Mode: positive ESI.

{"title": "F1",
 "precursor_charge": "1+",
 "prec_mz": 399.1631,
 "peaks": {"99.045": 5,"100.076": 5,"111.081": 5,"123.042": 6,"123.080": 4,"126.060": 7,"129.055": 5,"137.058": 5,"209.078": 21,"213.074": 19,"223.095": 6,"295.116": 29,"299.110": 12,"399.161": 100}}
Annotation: Ion C17H28NaO9+, likely [M+Na]+ of C17H28O9; structure open. Class: Carboxylic acids and derivatives. This scan alone may not settle the call. Eluted at 7.6 min.
Assigned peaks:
- m/z 399.161 C17H28NaO9+ precursor
- m/z 295.116 C13H20NaO6+
- m/z 223.095 C10H16NaO4+
- m/z 213.074 C8H14NaO5+
- m/z 209.078 C9H14NaO4+
- m/z 137.058 C6H10NaO2+
- m/z 129.055 C6H9O3+
- m/z 123.080 C8H11O+
- m/z 123.042 C5H8NaO2+
- m/z 111.081 C7H11O+
- m/z 99.045 C5H7O2+
Chance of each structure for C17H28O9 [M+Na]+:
- 0.16 COC(=O)CC(C)OC(=O)CC(C)OC(=O)CC(C)OC(=O)CC(C)O (in silico)
- 0.84 something else

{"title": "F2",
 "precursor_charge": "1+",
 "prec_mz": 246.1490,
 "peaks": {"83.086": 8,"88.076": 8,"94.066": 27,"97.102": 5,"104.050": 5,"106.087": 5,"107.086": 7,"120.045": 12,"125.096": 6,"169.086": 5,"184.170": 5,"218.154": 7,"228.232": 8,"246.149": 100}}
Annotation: [M+H-H2O]+ of C15H21NO3, probably 9-anilino-9-oxononanoic acid, O=C(O)CCCCCCCC(=O)Nc1ccccc1. Eluted at 7.6 min.
Assigned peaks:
- m/z 246.149 C15H20NO2+ precursor
- m/z 218.154 C14H20NO+ (CO lost)
- m/z 125.096 C8H13O+
- m/z 120.045 C7H6NO+ (piece *C(=O)Nc1ccccc1)
- m/z 107.086 C8H11+
- m/z 106.087 C4H12NO2+
- m/z 104.050 C7H6N+
- m/z 97.102 C7H13+
- m/z 94.066 C6H8N+ (piece *Nc1ccccc1)
- m/z 88.076 C4H10NO+
- m/z 83.086 C6H11+
Chance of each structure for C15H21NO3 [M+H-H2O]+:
- 0.79 9-anilino-9-oxononanoic acid, O=C(O)CCCCCCCC(=O)Nc1ccccc1
- 0.21 something else

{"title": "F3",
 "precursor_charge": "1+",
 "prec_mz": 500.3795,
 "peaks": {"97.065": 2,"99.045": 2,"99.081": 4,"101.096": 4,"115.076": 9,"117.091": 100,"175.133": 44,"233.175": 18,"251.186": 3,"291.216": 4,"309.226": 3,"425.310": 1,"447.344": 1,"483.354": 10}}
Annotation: [M+NH4]+ of C24H50O9, probably PPG (8), CC(O)COC(C)COC(C)COC(C)COC(C)COC(C)COC(C)COC(C)CO. Class: Organooxygen compounds. Eluted at 7.7 min.
Assigned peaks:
- m/z 483.354 C24H51O9+ (NH3 lost)
- m/z 233.175 C12H25O4+
- m/z 175.133 C9H19O3+
- m/z 117.091 C6H13O2+
- m/z 115.076 C6H11O2+
Chance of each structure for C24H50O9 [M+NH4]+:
- 0.77 PPG (8), CC(O)COC(C)COC(C)COC(C)COC(C)COC(C)COC(C)COC(C)CO
- 0.05 OCCCOCCCOCCCOCCCOCCCOCCCOCCCOCCCO
- 0.04 CC(O)COC(C)COC(C)COC(C)COCC(C)OCC(C)OCC(C)OCC(C)O
- 0.14 something else

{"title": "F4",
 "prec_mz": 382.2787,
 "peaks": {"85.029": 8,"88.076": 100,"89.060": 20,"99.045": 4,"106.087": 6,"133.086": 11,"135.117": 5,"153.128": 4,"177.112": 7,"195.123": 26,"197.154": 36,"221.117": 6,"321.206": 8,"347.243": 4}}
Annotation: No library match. No confident formula. Fragments with one fitting formula: 135.117 C10H15+, 133.086 C6H13O3+, 106.087 C4H12NO2+, 89.060 C4H9O2+, 88.076 C4H10NO+, 85.029 C4H5O2+. Often a marker: 89.060 (polyethylene glycol unit); isomers are possible. Eluted at 7.7 min.

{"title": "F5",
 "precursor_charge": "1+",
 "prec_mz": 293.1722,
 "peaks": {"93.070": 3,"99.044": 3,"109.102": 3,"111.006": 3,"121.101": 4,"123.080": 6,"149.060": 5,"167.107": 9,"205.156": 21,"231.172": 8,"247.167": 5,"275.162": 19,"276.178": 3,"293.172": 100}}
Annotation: Ion C15H26NaO4+, likely [M+Na]+ of C15H26O4; structure open. Eluted at 7.7 min.
Assigned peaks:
- m/z 293.172 C15H26NaO4+ precursor
- m/z 275.162 C15H24NaO3+ (H2O lost)
- m/z 247.167 C14H24NaO2+ (CH2O2 lost)
- m/z 231.172 C14H24NaO+ (CH2O3 lost)
- m/z 205.156 C12H22NaO+ (C3H4O3 lost)
- m/z 167.107 C10H15O2+
- m/z 149.060 C9H9O2+
- m/z 123.080 C8H11O+
- m/z 121.101 C9H13+
- m/z 111.006 C3H4NaO3+
- m/z 109.102 C8H13+
- m/z 99.044 C5H7O2+
- m/z 93.070 C7H9+

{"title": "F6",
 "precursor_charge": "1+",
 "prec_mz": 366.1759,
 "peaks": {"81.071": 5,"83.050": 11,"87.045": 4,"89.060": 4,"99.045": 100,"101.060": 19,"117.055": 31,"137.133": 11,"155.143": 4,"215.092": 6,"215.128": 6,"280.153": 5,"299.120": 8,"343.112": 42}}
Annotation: Ion formula probably C15H28NO9+. Eluted at 7.7 min.
Assigned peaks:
- m/z 215.128 C11H19O4+
- m/z 215.092 C10H15O5+
- m/z 155.143 C10H19O+
- m/z 137.133 C10H17+
- m/z 117.055 C5H9O3+
- m/z 101.060 C5H9O2+
- m/z 99.045 C5H7O2+
- m/z 83.050 C5H7O+
- m/z 81.071 C6H9+

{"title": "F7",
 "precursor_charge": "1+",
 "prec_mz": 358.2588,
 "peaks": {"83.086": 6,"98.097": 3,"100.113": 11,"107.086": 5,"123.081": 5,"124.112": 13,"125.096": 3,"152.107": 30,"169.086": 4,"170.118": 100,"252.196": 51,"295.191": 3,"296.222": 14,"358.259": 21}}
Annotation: Ion C19H36NO5+, likely [M+H]+ of C19H35NO5; structure open. Eluted at 7.7 min.
Assigned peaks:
- m/z 358.259 C19H36NO5+ precursor
- m/z 252.196 C15H26NO2+
- m/z 170.118 C9H16NO2+
- m/z 152.107 C9H14NO+
- m/z 124.112 C8H14N+
- m/z 123.081 C8H11O+
- m/z 107.086 C8H11+
- m/z 100.113 C6H14N+
- m/z 83.086 C6H11+
Chance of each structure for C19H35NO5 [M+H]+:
- 0.19 O=C(CCCCCCCC(=O)OCCOCCO)NC1CCCCC1 (in silico)
- 0.81 something else

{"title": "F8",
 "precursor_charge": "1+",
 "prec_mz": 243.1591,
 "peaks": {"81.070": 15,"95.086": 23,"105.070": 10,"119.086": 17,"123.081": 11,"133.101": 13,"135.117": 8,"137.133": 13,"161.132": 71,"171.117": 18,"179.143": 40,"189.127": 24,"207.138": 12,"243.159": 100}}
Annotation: Tentatively the lipid FA 13:2;O2 (C13H22O4, [M+H]+). Eluted at 7.8 min.
Assigned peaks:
- m/z 243.159 C13H23O4+ precursor
- m/z 207.138 C13H19O2+ (2 H2O lost)
- m/z 189.127 C13H17O+ (3 H2O lost)
- m/z 179.143 C12H19O+ (CH2O2 + H2O lost)
- m/z 171.117 C13H15+ (H8O4 lost)
- m/z 161.132 C12H17+ (CH6O4 lost)
- m/z 137.133 C10H17+
- m/z 135.117 C10H15+
- m/z 133.101 C10H13+
- m/z 123.081 C8H11O+
- m/z 119.086 C9H11+
- m/z 105.070 C8H9+
- m/z 95.086 C7H11+
- m/z 81.070 C6H9+

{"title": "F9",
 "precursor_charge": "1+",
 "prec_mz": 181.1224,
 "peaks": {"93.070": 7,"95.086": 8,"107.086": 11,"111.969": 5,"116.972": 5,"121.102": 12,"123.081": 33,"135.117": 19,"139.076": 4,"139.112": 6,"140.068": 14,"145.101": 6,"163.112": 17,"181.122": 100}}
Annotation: Ion C11H17O2+, likely [M+H]+ of C11H16O2; structure open. Eluted at 7.8 min.
Assigned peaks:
- m/z 181.122 C11H17O2+ precursor
- m/z 163.112 C11H15O+ (H2O lost)
- m/z 145.101 C11H13+ (2 H2O lost)
- m/z 139.112 C9H15O+ (C2H2O lost)
- m/z 139.076 C8H11O2+ (C3H6 lost)
- m/z 135.117 C10H15+ (CH2O2 lost)
- m/z 123.081 C8H11O+ (C3H6O lost)
- m/z 121.102 C9H13+ (C2H4O2 lost)
- m/z 107.086 C8H11+ (C3H6O2 lost)
- m/z 95.086 C7H11+ (C4H6O2 lost)
- m/z 93.070 C7H9+ (C4H8O2 lost)

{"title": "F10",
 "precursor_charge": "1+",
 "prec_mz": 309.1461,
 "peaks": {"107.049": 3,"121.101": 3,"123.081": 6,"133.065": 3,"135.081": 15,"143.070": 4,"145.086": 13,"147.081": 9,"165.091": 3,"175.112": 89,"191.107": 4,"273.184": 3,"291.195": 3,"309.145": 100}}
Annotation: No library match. Tentative formulas, best first: C13H26O6P+ 0.63; C18H22NaO3+ 0.12. The first would be C13H25O6P as [M+H]+. Under C13H26O6P+: fragment formulas: 191.107 C12H15O2+, 175.112 C12H15O+, 147.081 C10H11O+, 145.086 C7H13O3+, 143.070 C7H11O3+, 135.081 C9H11O+, 123.081 C8H11O+. Eluted at 7.9 min.

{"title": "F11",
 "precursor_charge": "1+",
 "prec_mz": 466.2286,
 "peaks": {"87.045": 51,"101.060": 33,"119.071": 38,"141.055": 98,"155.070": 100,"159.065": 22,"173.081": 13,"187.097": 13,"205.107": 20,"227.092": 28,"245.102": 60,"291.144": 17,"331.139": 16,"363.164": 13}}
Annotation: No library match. No confident formula. Fragments with one fitting formula: 155.070 C8H11O3+, 141.055 C7H9O3+, 119.071 C5H11O3+, 101.060 C5H9O2+, 87.045 C4H7O2+. Eluted at 7.9 min.

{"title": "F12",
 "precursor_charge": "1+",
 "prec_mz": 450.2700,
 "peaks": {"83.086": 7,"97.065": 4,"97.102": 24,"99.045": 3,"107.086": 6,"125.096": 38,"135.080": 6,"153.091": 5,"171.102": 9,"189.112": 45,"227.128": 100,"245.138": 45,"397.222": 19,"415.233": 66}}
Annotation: Ion formula probably C21H40NO9+. Eluted at 8.0 min.
Assigned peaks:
- m/z 415.233 C21H35O8+ (H2O + NH3 lost)
- m/z 397.222 C21H33O7+ (2 H2O + NH3 lost)
- m/z 245.138 C12H21O5+
- m/z 227.128 C12H19O4+
- m/z 189.112 C9H17O4+
- m/z 171.102 C9H15O3+
- m/z 153.091 C9H13O2+
- m/z 135.080 C9H11O+
- m/z 125.096 C8H13O+
- m/z 107.086 C8H11+
- m/z 97.102 C7H13+
- m/z 97.065 C6H9O+
- m/z 83.086 C6H11+

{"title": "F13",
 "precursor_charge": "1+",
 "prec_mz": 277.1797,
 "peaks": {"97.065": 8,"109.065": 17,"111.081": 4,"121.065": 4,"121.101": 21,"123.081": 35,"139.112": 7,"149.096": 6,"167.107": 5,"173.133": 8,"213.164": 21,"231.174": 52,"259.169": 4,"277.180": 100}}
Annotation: Tentatively 13-Keto-8(14)-Podocarpen-18-oic acid, CC1(C(=O)O)CCCC2(C)C3CCC(=O)C=C3CCC12 (C17H24O3, [M+H]+). Eluted at 8.0 min.
Assigned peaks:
- m/z 277.180 C17H25O3+ precursor
- m/z 231.174 C16H23O+ (CH2O2 lost)
- m/z 213.164 C16H21+ (CH2O2 + H2O lost)
- m/z 173.133 C13H17+
- m/z 167.107 C10H15O2+
- m/z 149.096 C10H13O+
- m/z 139.112 C9H15O+
- m/z 123.081 C8H11O+
- m/z 121.101 C9H13+
- m/z 121.065 C8H9O+
- m/z 111.081 C7H11O+
- m/z 109.065 C7H9O+
- m/z 97.065 C6H9O+
Chance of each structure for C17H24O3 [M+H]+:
- 0.61 13-Keto-8(14)-Podocarpen-18-oic acid, CC1(C(=O)O)CCCC2(C)C3CCC(=O)C=C3CCC12
- 0.04 CC1(C(=O)O)CCC2C(CCC3=CC(=O)CCC32C)C1
- 0.03 CC(C)=C1CC(C)(C(=O)O)C23CCCC12CC(=O)CC3
- 0.32 something else

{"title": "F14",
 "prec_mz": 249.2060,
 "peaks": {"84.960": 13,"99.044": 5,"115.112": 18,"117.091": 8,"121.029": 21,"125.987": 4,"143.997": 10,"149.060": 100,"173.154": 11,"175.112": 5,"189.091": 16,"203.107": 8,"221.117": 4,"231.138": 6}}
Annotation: Ion C13H29O4+, likely [M+H]+ of C13H28O4; structure open. Some main peaks are unassigned, so the spectrum may be mixed. Eluted at 8.0 min.

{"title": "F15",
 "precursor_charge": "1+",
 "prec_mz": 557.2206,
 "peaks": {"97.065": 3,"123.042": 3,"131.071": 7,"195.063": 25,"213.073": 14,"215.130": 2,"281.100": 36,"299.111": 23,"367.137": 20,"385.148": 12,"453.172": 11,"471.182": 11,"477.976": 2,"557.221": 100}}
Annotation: [M+Na]+ of C24H38O13, probably CC(O)CC(=O)OC(C)CC(=O)OC(C)CC(=O)OC(C)CC(=O)OC(C)CC(=O)OC(C)CC(=O)O. Class: Carboxylic acids and derivatives. Eluted at 8.1 min.
Assigned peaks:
- m/z 557.221 C24H38NaO13+ precursor
- m/z 385.148 C16H26NaO9+
- m/z 367.137 C16H24NaO8+
- m/z 299.111 C12H20NaO7+
- m/z 281.100 C12H18NaO6+
- m/z 213.073 C8H14NaO5+
- m/z 195.063 C8H12NaO4+
- m/z 131.071 C6H11O3+ (piece *C(C)OC(=O)CC(C)O)
- m/z 123.042 C5H8NaO2+
- m/z 97.065 C6H9O+
Chance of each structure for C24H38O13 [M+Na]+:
- 0.79 CC(O)CC(=O)OC(C)CC(=O)OC(C)CC(=O)OC(C)CC(=O)OC(C)CC(=O)OC(C)CC(=O)O
- 0.21 something else

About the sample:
Sample origin: Pseudo-nitzschia delicatissima
Mass spectrometer: Q Exactive
Preparation in this study: Cells extracted with 20% MeOH; supernatants enriched and desalted by PPL solid phase extraction. Q Exactive, top5 DDA MS/MS, positive mode.
Method: Q Exactive, positive mode, top5 DDA
Extract: 20% methanol
Material: cell extract
Project: Pseudonitzschia Cell Extracts 191228
